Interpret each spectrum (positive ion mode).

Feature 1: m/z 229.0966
strong (>30%): 115.0527 183.0915 [C12H11N2+ loss of CH2O2] 184.0946
medium (5-30%): 93.1260 105.0118 110.0712 116.0551 117.0557 129.0658 [C5H9N2O2+ loss of C8H4] 130.0623 132.0777 139.0483 139.0858 141.0691 [C11H9+ loss of C2H4N2O2] 142.0657 [C10H8N+ loss of C3H5NO2] 143.0731 144.0835 154.0745 156.0791 158.0971 [C11H12N+ loss of C2HNO2] 166.0608 168.0691 172.0105 182.0843 197.0775 200.0860
ID: C13H13N2O2+; most likely C13H12N2O2 as [M+H]+. No structure assigned. This scan alone may not settle the call. Retention 180 s.
Candidates for C13H12N2O2 [M+H]+, with the chance of each: CC1=NC(C(=O)O)Cc2c1[nH]c1ccccc21 11%; none of these 89%

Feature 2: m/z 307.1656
strong (>30%): 120.0808 [C8H10N+ loss of C8H13NO4]
medium (5-30%): 83.0717 92.0550 104.0567 111.0652 113.0052 114.0913 [C6H12NO+ loss of C10H11NO3] 115.0975 121.0853 122.0812 [C4H12NO3+ loss of C12H11NO] 131.0541 135.0506 146.0590 [C9H8NO+ loss of C7H15NO3] 155.0583 156.0923 166.0795 167.0903 169.0719 183.1564 196.0995 218.9041 278.0261
weak (<5%): 100.9713 129.0276
ID: C16H23N2O4+; most likely C16H22N2O4 as [M+H]+. No structure assigned. Retention 233 s.

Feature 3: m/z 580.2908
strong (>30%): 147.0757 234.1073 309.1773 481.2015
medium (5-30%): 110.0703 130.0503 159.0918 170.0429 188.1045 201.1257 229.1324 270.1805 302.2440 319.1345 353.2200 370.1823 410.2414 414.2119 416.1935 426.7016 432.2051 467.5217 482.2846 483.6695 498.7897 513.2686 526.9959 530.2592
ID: Fragments with one fitting formula: 147.0757 C5H11N2O3+, 130.0503 C5H8NO3+. No confident formula. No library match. Retention 238 s.

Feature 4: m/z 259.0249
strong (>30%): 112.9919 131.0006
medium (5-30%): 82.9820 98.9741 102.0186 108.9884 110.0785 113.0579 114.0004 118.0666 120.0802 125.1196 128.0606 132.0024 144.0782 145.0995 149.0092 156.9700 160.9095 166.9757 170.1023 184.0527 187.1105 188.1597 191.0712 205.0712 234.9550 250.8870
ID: Fragments with one fitting formula: 102.0186 C3H4NO3+. No confident formula. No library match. Retention 255 s.

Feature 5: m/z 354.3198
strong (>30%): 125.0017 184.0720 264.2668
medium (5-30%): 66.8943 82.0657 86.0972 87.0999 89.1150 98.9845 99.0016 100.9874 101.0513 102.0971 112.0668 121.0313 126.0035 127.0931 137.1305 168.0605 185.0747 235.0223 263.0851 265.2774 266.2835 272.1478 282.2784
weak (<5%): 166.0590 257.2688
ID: Fragments with one fitting formula: 86.0972 C5H12N+, 82.0657 C5H8N+. No confident formula. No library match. Retention 586 s.

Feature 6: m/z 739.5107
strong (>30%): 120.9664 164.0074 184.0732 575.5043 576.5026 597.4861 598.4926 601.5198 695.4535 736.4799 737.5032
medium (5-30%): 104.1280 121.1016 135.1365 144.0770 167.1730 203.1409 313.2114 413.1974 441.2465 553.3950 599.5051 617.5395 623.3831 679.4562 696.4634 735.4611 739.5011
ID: Mass differences fit C2H8NO4P to 598.4926. Fragments with one fitting formula: 121.1016 C9H13+. No confident formula. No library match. Retention 654 s.

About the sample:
Organism listed for the study: Homo sapiens
Mass spectrometer: maXis
Preparation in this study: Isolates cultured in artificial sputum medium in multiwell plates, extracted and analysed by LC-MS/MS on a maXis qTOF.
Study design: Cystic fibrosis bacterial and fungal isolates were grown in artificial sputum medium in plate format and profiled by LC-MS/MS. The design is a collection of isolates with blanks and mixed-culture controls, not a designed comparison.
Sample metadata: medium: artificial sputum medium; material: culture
Data set: CF Strains ASM Media
Tags: Cystic Fibrosis, isolates, pathogen
